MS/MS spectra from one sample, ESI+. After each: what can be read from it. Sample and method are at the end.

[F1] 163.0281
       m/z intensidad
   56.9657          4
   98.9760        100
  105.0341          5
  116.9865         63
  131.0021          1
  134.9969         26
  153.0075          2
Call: Reads as inorganic or metal-containing ion. tR 14.3 min.

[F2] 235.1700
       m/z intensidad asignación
   57.0708         13 C4H9+ (piece *C(C)(C)C)
   98.9760          1
  123.0446          1
  133.0654          1 C9H9O+ loss of C6H14O
  161.0955          1
  179.1072         18 C11H15O2+ (piece *c1cc(C=O)cc(C(C)(C)C)c1O)
  235.1699        100 C15H23O2+ precursor
Call: Likely 3,5-Ditert-butyl-4-hydroxybenzaldehyde, CC(C)(C)c1cc(C=O)cc(C(C)(C)C)c1O (C15H22O2, [M+H]+). tR 14.3 min.
Structure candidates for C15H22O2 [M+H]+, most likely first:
- 3,5-Ditert-butyl-4-hydroxybenzaldehyde, CC(C)(C)c1cc(C=O)cc(C(C)(C)C)c1O 0.88
- 3,5-Di-tert-butylsalicylaldehyde, CC(C)(C)c1cc(C=O)c(O)c(C(C)(C)C)c1 0.06
- something else 0.06

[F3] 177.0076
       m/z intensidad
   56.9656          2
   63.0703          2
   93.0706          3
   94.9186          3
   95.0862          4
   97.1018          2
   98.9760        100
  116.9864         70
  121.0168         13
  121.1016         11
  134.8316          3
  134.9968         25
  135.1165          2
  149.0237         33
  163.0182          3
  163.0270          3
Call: Likely calcium adduct ion: CaC4H9O5+. tR 14.4 min.

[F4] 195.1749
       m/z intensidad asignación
   56.9657          1
   57.0708         24 C4H9+ loss of C9H14O
   83.0499          2
   95.0499          4
   98.9760         57
  116.9865         38
  131.0021          3
  134.9969         16
  139.1122        100 C9H15O+ loss of C4H8
  149.0126          4
  149.0601          1
  163.0611          1
  167.0707          5
  181.0714          2
  195.1749         65 C13H23O+ precursor
Call: Likely formula C13H22O ([M+H]+, ion C13H23O+). tR 14.1 min.

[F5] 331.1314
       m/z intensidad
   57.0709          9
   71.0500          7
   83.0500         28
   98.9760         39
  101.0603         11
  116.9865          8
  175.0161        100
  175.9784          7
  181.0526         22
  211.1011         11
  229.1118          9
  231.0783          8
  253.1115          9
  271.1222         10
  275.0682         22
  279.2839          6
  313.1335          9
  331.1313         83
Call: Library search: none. Formula: undetermined. Mass differences fit C4H8 to 275.0682. Small ions: 101.0603 C5H9O2+. tR 14.0 min.

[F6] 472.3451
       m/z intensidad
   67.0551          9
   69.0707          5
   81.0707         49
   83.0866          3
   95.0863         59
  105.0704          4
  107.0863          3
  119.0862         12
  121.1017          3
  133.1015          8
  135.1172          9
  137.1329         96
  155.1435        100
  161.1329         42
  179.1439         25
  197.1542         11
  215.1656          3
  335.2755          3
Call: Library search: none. Formula: undetermined. Small ions: 161.1329 C12H17+, 155.1435 C10H19O+, 137.1329 C10H17+, 135.1172 C10H15+, 133.1015 C10H13+, 119.0862 C9H11+, 95.0863 C7H11+. tR 13.9 min.

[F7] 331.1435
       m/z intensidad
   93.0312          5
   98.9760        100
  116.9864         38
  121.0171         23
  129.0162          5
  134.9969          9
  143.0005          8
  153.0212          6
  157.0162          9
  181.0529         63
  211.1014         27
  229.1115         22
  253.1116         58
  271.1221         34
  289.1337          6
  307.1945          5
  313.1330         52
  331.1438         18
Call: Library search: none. Formula: undetermined. Mass differences fit H2O to 313.1330, C2H4O2 to 271.1221. tR 13.9 min.

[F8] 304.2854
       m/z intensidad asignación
   56.0505         15   C3H6N+
   57.0708         17    C4H9+
   58.0661         13   C3H8N+
   60.0453          1
   71.0864         13   C5H11+
   74.0609         25  C3H8NO+
   85.1019          9   C6H13+
   86.0607          3  C4H8NO+
   91.0550          2
  118.0869          5 C5H12NO2+ loss of C12H26O
  122.0817         49 C4H12NO3+ loss of C13H26
  212.2379          2
  238.1168          1
  244.1567          1
  256.2643          5 C16H34NO+ loss of CH4O2
  264.1653          1
  275.2404          1
  304.2854        100 C17H38NO3+ precursor
Call: [M+H]+ of C17H37NO3; a weak lead is N,N-bis(2-hydroxyethyl)tridecan-1-amine oxide, CCCCCCCCCCCCC[N+]([O-])(CCO)CCO or something close to it. tR 14.0 min.
Structure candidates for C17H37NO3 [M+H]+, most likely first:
- N,N-bis(2-hydroxyethyl)tridecan-1-amine oxide, CCCCCCCCCCCCC[N+]([O-])(CCO)CCO 0.51
- CCCCCCCCCCCC(C)[N+]([O-])(CCO)CCO (in silico) 0.03
- something else 0.46

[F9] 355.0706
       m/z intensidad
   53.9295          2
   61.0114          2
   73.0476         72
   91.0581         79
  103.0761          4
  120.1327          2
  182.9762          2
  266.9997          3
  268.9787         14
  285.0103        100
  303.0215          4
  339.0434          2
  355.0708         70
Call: Reads as siloxane background ion. tR 14.3 min.

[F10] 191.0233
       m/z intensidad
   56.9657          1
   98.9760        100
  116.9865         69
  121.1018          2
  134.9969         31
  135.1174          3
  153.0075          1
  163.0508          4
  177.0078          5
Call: Likely calcium adduct ion: CaC5H11O5+. tR 14.4 min.

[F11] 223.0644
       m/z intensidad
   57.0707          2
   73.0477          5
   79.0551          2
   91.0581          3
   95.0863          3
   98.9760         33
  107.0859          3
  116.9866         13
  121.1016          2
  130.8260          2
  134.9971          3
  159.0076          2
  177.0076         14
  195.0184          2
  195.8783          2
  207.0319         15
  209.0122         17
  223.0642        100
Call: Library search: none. Formula: undetermined. Small ions: 107.0859 C8H11+, 95.0863 C7H11+. tR 14.3 min.

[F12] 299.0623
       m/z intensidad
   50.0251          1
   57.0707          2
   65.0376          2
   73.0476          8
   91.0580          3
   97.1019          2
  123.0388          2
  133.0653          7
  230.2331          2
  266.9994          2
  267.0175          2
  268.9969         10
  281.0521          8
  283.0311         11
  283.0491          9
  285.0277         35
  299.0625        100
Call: Reads as metal adduct ion. tR 14.3 min.

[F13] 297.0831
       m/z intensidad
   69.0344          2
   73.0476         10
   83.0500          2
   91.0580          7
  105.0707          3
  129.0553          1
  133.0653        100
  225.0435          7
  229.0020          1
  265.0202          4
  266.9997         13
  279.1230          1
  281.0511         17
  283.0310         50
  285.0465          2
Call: Reads as metal adduct ion. tR 14.3 min.

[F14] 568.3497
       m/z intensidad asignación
   87.0448          8  C4H7O2+
   89.0604         96  C4H9O2+
   93.0710          5    C7H9+
  105.0705        100    C8H9+
  119.0497          6   C8H7O+
  121.0653         85   C8H9O+
  131.0861          8  C10H11+
  133.0863         71 C6H13O3+
  140.9041          5
  147.0810         19 C10H11O+
  165.0916         17 C10H13O2+
  168.0854          5
  177.1126          9 C8H17O4+
  209.1182          9 C12H17O3+
  269.1545         24 C18H21O2+
  269.7196          5
  447.2609          8 C22H39O9+ loss of C8H11N
  551.3224          6 C30H47O9+ loss of NH3
Call: Likely formula C30H46O9 ([M+NH4]+, ion C30H50NO9+). tR 14.4 min.
Structure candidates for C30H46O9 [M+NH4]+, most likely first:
- CC(c1ccccc1)c1ccc(OCCOCCOCCOCCOCCOCCOCCOCCO)cc1 (in silico) 0.10
- something else 0.90

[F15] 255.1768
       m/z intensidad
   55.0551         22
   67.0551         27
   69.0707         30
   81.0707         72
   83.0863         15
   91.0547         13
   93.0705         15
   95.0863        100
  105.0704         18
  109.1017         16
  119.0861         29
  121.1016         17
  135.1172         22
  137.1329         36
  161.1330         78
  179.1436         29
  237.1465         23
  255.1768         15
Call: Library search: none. Formula: undetermined. Small ions: 161.1330 C12H17+, 137.1329 C10H17+, 135.1172 C10H15+, 121.1016 C9H13+, 119.0861 C9H11+, 109.1017 C8H13+, 105.0704 C8H9+, 95.0863 C7H11+, 93.0705 C7H9+, 91.0547 C7H7+, 83.0863 C6H11+. tR 13.9 min.

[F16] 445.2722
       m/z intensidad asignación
   51.9436          2
   52.9786          2
   73.0479          3
   76.9691          2
   91.0579          3
  130.9899          2
  150.1824          2
  167.0563          3
  206.0464         67
  240.2328        100 C15H30NO+
  307.2726         13 C17H36N2NaO+ loss of C3H6O4S
  338.8022          3
  359.0295          5
  445.2715         34 C20H42N2NaO5S+ precursor
Call: [M+Na]+ of C20H42N2O5S; probably CCCCCCCCCCCC(=O)NCCC[N+](C)(C)CC(O)CS(=O)(=O)[O-] or a near isomer. tR 14.2 min.
Structure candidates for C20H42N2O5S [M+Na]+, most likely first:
- CCCCCCCCCCCC(=O)NCCC[N+](C)(C)CC(O)CS(=O)(=O)[O-] 0.78
- something else 0.22

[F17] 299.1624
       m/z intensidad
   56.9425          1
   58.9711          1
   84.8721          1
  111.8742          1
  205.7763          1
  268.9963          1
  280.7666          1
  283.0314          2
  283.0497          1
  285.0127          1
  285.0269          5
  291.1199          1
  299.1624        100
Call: The ion is C17H24NaO3+. This ion alone may not settle the call. tR 14.3 min.

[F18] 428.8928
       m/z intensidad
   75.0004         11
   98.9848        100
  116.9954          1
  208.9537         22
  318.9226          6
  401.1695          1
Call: Likely Tris(1,3-dichloro-2-propyl) phosphate, O=P(OC(CCl)CCl)(OC(CCl)CCl)OC(CCl)CCl (C9H15Cl6O4P, [M+H]+). tR 14.2 min.

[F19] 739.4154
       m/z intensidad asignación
   70.0660         93   C4H8N+
   79.0460          5
  149.1671          5
  183.1501         25 C10H19N2O+
  206.0565         10 C9H8N3O3+
  211.1441         10 C11H19N2O2+
  229.1553        100 C11H21N2O3+
  264.1964          4 C16H26NO2+
  273.1348         42
  285.3513          5
  301.1306         26 C15H17N4O3+
  398.1835         10
  491.2751          5 C22H35N8O5+
Call: Likely formula C37H54N8O8 ([M+H]+, ion C37H55N8O8+). tR 14.1 min.

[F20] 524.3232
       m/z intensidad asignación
   89.0605         61
  105.0705         76    C8H9+
  121.0656        100   C8H9O+
  122.0857          6
  131.0862          8  C10H11+
  133.0865         53
  147.0809         10 C10H11O+
  177.1125          8
  184.9803          6
  209.1182          7 C12H17O3+
  223.1133          6 C16H15O+
  269.1538         10 C18H21O2+
  276.7061          6
  313.1801          6
  403.2325         11
  459.0817          6
  507.2964          8 C28H43O8+ loss of NH3
  520.8615          5
Call: Best ion formula, uncertain: C28H46NO8+. tR 14.3 min.

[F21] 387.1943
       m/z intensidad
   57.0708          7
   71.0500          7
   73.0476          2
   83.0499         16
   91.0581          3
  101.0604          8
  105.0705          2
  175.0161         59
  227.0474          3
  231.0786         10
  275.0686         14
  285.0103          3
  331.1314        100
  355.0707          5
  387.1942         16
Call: Best ion formula, uncertain: C21H27N2O5+. tR 14.0 min.

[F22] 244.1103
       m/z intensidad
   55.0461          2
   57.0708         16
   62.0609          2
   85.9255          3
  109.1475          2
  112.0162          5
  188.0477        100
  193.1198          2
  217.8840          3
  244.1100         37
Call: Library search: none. Candidate ion formulas, none certain: C11H19NO3P+ (score 0.32, explains 48%). Mass differences fit C4H8 to 188.0477. tR 14.3 min.

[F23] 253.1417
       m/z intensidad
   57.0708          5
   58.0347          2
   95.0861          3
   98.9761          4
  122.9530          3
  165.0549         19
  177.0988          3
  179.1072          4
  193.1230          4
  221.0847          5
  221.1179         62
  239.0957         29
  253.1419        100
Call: Best ion formula, uncertain: C12H22NaO4+. This ion alone may not settle the call. Much of the strong signal is not assigned to this ion. tR 14.0 min.

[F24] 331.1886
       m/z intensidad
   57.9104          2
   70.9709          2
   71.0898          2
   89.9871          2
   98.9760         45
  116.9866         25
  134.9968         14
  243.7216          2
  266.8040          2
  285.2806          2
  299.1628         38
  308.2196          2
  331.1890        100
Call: Best ion formula, uncertain: C18H28NaO4+. This ion alone may not settle the call. tR 14.3 min.

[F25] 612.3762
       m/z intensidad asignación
   75.1066          7
   89.0605         90  C4H9O2+
   99.9538          7
  105.0706        100    C8H9+
  121.0654         66   C8H9O+
  131.0860         11  C10H11+
  133.0865         69 C6H13O3+
  165.0917         13 C10H13O2+
  177.1120         11 C8H17O4+
  204.9238          7
  269.1545         13 C18H21O2+
  285.3240          7
  305.9779          9
  307.8875          7
  320.6801          7
  394.8619          8
  445.0612          9
  476.3648          8
Call: Likely formula C32H50O10 ([M+NH4]+, ion C32H54NO10+). tR 14.4 min.
Structure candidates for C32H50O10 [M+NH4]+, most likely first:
- CC(c1ccccc1)c1ccc(OCCOCCOCCOCCOCCOCCOCCOCCOCCO)cc1 (in silico) 0.09
- OCCOCCOCCOCCOCCOCCOCCOCCOCCOc1ccccc1CCc1ccccc1 (in silico) 0.03
- something else 0.88

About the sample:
Organism or sample type: Pseudomonas frederiksbergensis
Mass spectrometer: Q Exactive
Preparation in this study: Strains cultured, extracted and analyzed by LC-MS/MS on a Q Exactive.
Strain: OS210
Dataset: Tiny Earth JGI strains Batch 1
Tags: Tiny Earth, JGI, Antibiotic Discovery
